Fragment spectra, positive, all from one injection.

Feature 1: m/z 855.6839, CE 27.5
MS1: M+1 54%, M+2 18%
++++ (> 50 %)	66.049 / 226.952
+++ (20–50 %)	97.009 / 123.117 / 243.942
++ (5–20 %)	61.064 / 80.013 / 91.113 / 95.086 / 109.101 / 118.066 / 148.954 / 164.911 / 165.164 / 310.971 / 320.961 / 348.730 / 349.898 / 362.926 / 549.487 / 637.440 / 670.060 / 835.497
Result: Ion formula C52H96KO6+; adduct and structure open. Another ion of the same compound would help confirm this. Some main peaks are unassigned, so the spectrum may be mixed. Observed at 1188 s.

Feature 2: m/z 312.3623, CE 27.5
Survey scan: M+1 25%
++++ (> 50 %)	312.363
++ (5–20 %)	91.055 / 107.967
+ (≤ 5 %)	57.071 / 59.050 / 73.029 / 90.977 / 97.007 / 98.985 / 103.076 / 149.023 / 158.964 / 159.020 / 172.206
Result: Tentative composition C21H46N+. The call may need more than this one scan. Observed at 1188 s.

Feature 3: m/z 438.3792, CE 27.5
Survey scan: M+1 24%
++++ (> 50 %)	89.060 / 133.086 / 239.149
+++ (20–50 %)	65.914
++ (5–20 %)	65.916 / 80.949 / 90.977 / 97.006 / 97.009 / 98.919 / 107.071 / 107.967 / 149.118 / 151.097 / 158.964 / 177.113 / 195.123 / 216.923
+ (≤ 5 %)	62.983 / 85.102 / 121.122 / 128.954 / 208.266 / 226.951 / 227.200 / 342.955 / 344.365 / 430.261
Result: Ion C23H52NO6+, likely [M+NH4]+ of C23H48O6; structure open. Class: Organooxygen compounds. Estimated probability 0.85. Observed at 1191 s.
Fragment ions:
  239.149 C10H23O6+ loss of C13H29N
  227.200 C14H27O2+
  195.123 C8H19O5+
  151.097 C6H15O4+
  149.118 C7H17O3+
  107.071 C4H11O3+
Structure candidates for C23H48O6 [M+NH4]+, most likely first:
  2-[2-[2-[2-(2-tridecoxyethoxy)ethoxy]ethoxy]ethoxy]ethanol, CCCCCCCCCCCCCOCCOCCOCCOCCOCCO 13%
  CCCCCCCCCCCC(C)OCCOCCOCCOCCOCCO (in silico) 8%
  CCCCCCCC(CCCCC)OCCOCCOCCOCCOCCO 3%
  something else 76%

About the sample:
Organism: Homo sapiens
MS platform: Thermo Q Exactive Orbitrap
Study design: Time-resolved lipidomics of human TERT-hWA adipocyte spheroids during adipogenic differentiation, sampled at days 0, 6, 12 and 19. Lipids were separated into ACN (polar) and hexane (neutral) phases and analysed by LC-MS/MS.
Strain: TERT-hWA
Time: day 19
Method: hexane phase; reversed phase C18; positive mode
Treatment: adipogenic differentiation cocktail
Material: Adipocyte spheroids
Extract: hexane phase
Study: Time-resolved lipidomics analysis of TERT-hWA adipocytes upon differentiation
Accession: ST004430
